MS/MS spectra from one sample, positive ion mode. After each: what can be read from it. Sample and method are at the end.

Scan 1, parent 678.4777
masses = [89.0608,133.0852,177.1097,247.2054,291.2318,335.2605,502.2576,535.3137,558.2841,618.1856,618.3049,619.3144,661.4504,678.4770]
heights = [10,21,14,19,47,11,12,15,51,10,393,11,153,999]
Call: Composition C35H68NO11+; not identified further. Retention time: 81 s.

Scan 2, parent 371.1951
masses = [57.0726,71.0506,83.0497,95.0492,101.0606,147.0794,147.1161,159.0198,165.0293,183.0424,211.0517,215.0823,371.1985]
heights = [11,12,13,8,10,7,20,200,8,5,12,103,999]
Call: Likely metal adduct ion. Confidence 0.51. Retention time: 82 s.

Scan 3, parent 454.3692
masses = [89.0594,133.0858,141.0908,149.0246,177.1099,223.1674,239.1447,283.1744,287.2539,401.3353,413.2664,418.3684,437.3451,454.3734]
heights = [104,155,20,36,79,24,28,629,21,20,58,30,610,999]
label = ["C4H9O2+","C6H13O3+","","","","","","C12H27O7+","","","","","C23H49O7+ (loss of NH3)","precursor"]
Call: Tentatively CCCCCCCCCCCOCCOCCOCCOCCOCCOCCO or a related isomer (C23H48O7, [M+NH4]+). Class: Organooxygen compounds. Confidence 0.50. Retention time: 84 s.
Candidates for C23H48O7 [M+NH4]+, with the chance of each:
  CCCCCCCCCCCOCCOCCOCCOCCOCCOCCO (0.39)
  CCCCCCCCCC(C)OCCOCCOCCOCCOCCOCCO (in silico) (0.03)
  something else (0.58)

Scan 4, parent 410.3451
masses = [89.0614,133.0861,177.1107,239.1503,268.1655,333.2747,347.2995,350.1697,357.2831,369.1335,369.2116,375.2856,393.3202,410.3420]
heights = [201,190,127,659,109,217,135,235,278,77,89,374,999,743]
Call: Precursor loses NH3 to 393.3202. Retention time: 89 s.

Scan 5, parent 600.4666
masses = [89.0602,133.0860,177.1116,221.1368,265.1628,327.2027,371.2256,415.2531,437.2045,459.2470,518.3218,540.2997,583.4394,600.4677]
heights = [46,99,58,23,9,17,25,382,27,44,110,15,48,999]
label = ["C4H9O2+","C6H13O3+","C8H17O4+","","","C14H31O8+","C16H35O9+","C18H39O10+","","","","","C30H63O10+ (loss of NH3)","precursor"]
Call: Tentatively Polidocanol, CCCCCCCCCCCCOCCOCCOCCOCCOCCOCCOCCOCCOCCO or a related isomer (C30H62O10, [M+NH4]+). Class: Organooxygen compounds. Confidence 0.66. Retention time: 94 s.
Candidates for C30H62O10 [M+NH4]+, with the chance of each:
  Polidocanol, CCCCCCCCCCCCOCCOCCOCCOCCOCCOCCOCCOCCOCCO (0.66)
  CCCCCCCCCCC(C)OCCOCCOCCOCCOCCOCCOCCOCCOCCO (in silico) (0.03)
  something else (0.31)

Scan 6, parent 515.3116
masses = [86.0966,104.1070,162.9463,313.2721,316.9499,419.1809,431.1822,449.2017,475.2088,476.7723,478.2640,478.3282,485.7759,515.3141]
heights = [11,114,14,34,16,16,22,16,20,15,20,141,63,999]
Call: Low-mass fragments fit 104.1070 C5H14NO+, 86.0966 C5H12N+. Possible markers: 104.1070 (choline). Retention time: 100 s.

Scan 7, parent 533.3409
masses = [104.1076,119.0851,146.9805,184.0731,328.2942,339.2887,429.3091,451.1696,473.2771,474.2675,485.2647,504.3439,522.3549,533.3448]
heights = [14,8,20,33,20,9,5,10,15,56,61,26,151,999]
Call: Precursor loses C3H9N to 474.2675. Low-mass fragments fit 104.1076 C5H14NO+. Retention time: 103 s.

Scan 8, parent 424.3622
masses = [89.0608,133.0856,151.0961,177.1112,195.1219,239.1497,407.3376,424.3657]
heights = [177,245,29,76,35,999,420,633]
label = ["","","","","","C10H23O6+","C22H47O6+ (loss of NH3)","precursor"]
Call: Likely Laureth-5, CCCCCCCCCCCCOCCOCCOCCOCCOCCO or a close isomer (C22H46O6, [M+NH4]+). Class: Organooxygen compounds. Confidence 0.78. Retention time: 104 s.
Candidates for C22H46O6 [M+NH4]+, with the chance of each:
  Laureth-5, CCCCCCCCCCCCOCCOCCOCCOCCOCCO (0.78)
  CCCCCCCCCCC(C)OCCOCCOCCOCCOCCO (0.04)
  something else (0.18)

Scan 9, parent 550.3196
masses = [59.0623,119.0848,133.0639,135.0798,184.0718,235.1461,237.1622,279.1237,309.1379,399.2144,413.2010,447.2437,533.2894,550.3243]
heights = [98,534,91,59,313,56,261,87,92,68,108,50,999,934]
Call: Not annotated. Retention time: 107 s.

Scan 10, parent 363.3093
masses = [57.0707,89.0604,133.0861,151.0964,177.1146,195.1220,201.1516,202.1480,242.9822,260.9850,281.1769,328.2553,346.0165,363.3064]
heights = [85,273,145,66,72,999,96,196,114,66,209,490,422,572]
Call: Low-mass fragments fit 89.0604 C4H9O2+, 57.0707 C4H9+. Possible markers: 89.0604 (polyethylene glycol unit). Retention time: 109 s.

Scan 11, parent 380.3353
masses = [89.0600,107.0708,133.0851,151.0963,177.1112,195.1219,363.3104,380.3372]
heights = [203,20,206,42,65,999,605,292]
label = ["","","","C6H15O4+","","C8H19O5+","C20H43O5+ (loss of NH3)","precursor"]
Call: Likely 3,6,9,12-Tetraoxatetracosan-1-ol, CCCCCCCCCCCCOCCOCCOCCOCCO or a close isomer (C20H42O5, [M+NH4]+). Class: Organooxygen compounds. Confidence 0.79. Retention time: 109 s.
Candidates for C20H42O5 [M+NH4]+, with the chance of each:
  3,6,9,12-Tetraoxatetracosan-1-ol, CCCCCCCCCCCCOCCOCCOCCOCCO (0.79)
  2-[2-[2-[2-(3-methylundecoxy)ethoxy]ethoxy]ethoxy]ethanol, CCCCCCCCC(C)CCOCCOCCOCCOCCO (0.04)
  something else (0.17)

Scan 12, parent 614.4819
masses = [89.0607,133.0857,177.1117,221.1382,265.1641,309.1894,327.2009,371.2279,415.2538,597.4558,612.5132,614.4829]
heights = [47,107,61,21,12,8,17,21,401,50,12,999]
label = ["C4H9O2+","C6H13O3+","C8H17O4+","C10H21O5+","","","C14H31O8+","C16H35O9+","C18H39O10+","C31H65O10+ (loss of NH3)","","precursor"]
Call: C31H68NO10+; most likely C31H64O10 as [M+NH4]+. No structure assigned. Confidence 0.85. Retention time: 114 s.
Candidates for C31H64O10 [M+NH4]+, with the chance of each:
  CCCCCCCCCCCCCOCCOCCOCCOCCOCCOCCOCCOCCOCCO (0.05)
  CCCCCCCC(CCCCC)OCCOCCOCCOCCOCCOCCOCCOCCOCCO (0.05)
  CCCCCCCCCCCC(C)OCCOCCOCCOCCOCCOCCOCCOCCOCCO (in silico) (0.03)
  something else (0.87)

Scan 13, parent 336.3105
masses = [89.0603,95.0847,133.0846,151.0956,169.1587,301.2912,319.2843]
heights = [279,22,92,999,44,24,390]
label = ["","","","C6H15O4+","C11H21O+","","C18H39O4+ (loss of NH3)"]
Call: Tentatively Triethylene Glycol Monododecyl Ether, CCCCCCCCCCCCOCCOCCOCCO or a related isomer (C18H38O4, [M+NH4]+). Class: Organooxygen compounds. Confidence 0.70. Retention time: 114 s.
Candidates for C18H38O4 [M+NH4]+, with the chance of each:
  Triethylene Glycol Monododecyl Ether, CCCCCCCCCCCCOCCOCCOCCO (0.70)
  2-[2-[2-(10-methylundecoxy)ethoxy]ethoxy]ethanol, CC(C)CCCCCCCCCOCCOCCOCCO (0.06)
  2-[2-[2-(3-methylundecoxy)ethoxy]ethoxy]ethanol, CCCCCCCCC(C)CCOCCOCCOCCO (0.05)
  2-[2-[2-(9-methylundecoxy)ethoxy]ethoxy]ethanol, CCC(C)CCCCCCCCOCCOCCOCCO (0.04)
  2-[2-[2-(5-methylundecoxy)ethoxy]ethoxy]ethanol, CCCCCCC(C)CCCCOCCOCCOCCO (0.03)
  something else (0.12)

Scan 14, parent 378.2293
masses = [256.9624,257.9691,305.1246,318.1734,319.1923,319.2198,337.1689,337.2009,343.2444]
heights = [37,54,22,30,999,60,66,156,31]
label = ["","","","","C19H27O4+ (loss of C2H5NO)","","","C19H29O5+ (loss of C2H3N)",""]
Call: Tentative composition C21H32NO5+. Possibly formed in the source. Confidence 0.62. Retention time: 117 s.

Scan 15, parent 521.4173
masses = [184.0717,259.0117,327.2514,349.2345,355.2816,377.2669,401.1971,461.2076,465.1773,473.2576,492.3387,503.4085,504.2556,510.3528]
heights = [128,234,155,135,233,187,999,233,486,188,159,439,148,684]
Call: Precursor loses H2O to 503.4085. Retention time: 118 s.

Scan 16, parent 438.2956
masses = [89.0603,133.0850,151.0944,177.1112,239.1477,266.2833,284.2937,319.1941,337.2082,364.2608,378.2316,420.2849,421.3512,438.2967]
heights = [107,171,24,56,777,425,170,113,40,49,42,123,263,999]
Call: Tentative composition C21H45NO6P+. Retention time: 122 s.

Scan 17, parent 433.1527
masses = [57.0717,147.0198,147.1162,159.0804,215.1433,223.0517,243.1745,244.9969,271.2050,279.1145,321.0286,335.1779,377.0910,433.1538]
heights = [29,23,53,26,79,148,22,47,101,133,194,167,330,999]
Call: Precursor loses C4H8 to 377.0910, H3PO4 to 335.1779. Formula candidates: C21H26N2O6P+ (87% of fragment height); C24H27NaO4P+ (92% of fragment height). Retention time: 125 s.

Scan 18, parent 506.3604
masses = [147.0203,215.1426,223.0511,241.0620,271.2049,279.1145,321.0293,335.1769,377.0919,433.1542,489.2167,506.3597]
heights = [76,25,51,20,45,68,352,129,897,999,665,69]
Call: Tentative composition C26H53NO6P+. Much of the strong signal is not assigned to this ion. Retention time: 125 s.

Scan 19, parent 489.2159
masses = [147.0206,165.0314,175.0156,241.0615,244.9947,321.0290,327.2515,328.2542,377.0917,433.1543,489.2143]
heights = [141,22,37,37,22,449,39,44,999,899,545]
label = ["C5H8O3P+","","","","","C11H15O7P2+","","","C15H23O7P2+","C19H31O7P2+ (loss of C4H8)","precursor"]
Call: Tentative composition C23H39O7P2+. This ion alone may not settle the call. Confidence 0.70. Retention time: 127 s.

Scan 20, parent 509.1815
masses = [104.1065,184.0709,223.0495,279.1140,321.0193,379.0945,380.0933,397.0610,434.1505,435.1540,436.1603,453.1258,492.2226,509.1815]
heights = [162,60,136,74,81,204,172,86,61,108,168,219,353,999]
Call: Precursor loses C2H5NO2 to 434.1505. Low-mass fragments fit 104.1065 C5H14NO+. Possible markers: 104.1065 (choline). Retention time: 128 s.

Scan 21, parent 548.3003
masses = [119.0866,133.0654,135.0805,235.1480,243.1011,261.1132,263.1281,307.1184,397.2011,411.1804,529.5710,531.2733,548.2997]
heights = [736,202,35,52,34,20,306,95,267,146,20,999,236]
label = ["C9H11+","C9H9O+","","C18H19+","","","C15H19O4+","C16H19O6+","C24H29O5+","C24H27O6+","","C33H39O6+ (loss of NH3)","precursor"]
Call: C33H42NO6+; most likely C33H38O6 as [M+NH4]+. No structure assigned. Confidence 0.90. Retention time: 128 s.

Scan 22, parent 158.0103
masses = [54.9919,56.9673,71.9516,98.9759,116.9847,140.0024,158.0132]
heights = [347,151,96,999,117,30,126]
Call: Likely inorganic or metal-containing ion. Confidence 0.80. Retention time: 129 s.

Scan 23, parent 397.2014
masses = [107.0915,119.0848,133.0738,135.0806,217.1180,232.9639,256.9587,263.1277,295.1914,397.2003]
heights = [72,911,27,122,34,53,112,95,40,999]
label = ["","C9H11+","","C9H11O+","","","","C15H19O4+","","precursor"]
Call: Tentative composition C24H29O5+. Confidence 0.58. Retention time: 129 s.
Candidates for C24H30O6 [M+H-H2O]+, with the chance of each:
  Dimethyldibenzylidene sorbitol, Cc1ccc(C2OC3COC(c4ccc(C)c(C)c4)OC3C(C(O)CO)O2)cc1C (0.18)
  Cc1cc(C)cc(C2OC3COC(c4cc(C)cc(C)c4)OC3C(C(O)CO)O2)c1 (0.03)
  something else (0.79)

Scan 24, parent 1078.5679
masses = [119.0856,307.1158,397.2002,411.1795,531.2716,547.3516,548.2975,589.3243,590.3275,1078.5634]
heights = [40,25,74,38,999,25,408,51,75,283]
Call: Tentative composition C66H80NO12+. This ion alone may not settle the call. Much of the strong signal is not assigned to this ion. Retention time: 131 s.

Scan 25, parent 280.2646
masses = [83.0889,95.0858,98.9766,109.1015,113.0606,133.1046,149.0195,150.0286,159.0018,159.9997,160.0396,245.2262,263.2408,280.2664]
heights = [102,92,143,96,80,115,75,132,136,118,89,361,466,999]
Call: Low-mass fragments fit 109.1015 C8H13+, 95.0858 C7H11+. Retention time: 132 s.

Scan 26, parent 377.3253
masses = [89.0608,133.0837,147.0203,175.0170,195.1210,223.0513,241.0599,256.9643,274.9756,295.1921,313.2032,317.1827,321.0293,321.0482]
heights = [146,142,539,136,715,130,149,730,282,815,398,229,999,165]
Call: Tentative composition C21H45O5+. Retention time: 132 s.

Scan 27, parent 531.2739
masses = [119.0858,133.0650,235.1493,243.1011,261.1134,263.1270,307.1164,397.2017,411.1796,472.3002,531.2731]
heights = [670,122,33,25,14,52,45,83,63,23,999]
label = ["C9H11+","C9H9O+","C18H19+","","","C15H19O4+","C16H19O6+","C24H29O5+","C24H27O6+","","precursor"]
Call: Tentative composition C33H39O6+. This ion alone may not settle the call. Confidence 0.71. Retention time: 133 s.

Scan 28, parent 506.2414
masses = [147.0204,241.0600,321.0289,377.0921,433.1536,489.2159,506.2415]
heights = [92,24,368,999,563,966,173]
label = ["C5H8O3P+","","C11H15O7P2+","C15H23O7P2+","C19H31O7P2+ (loss of C4H11N)","C23H39O7P2+ (loss of NH3)","precursor"]
Call: C23H42NO7P2+; most likely C23H38O7P2 as [M+NH4]+. No structure assigned. Confidence 0.81. Retention time: 135 s.
Candidates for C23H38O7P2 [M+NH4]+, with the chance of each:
  CC(C)(C)c1cc(C(C)(C)C)c(OP2OCC3(CO2)COP(=O)(O)OC3)c(C(C)(C)C)c1 (in silico) (0.18)
  something else (0.82)

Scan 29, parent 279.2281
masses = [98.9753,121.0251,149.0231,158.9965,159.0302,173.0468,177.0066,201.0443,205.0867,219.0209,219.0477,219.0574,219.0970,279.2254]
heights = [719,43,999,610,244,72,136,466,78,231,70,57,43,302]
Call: Tentative composition C16H32NaO2+. This ion alone may not settle the call. Much of the strong signal is not assigned to this ion. Retention time: 137 s.

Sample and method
Study design: Human vitreous was collected during surgery from patients with different eye diseases and profiled for amino acids and lipids. The design compares diagnosis groups: epiretinal membrane, proliferative diabetic retinopathy and retinal detachment. No treatments were applied.
Method: positive mode
Run type: pooled QC
Study: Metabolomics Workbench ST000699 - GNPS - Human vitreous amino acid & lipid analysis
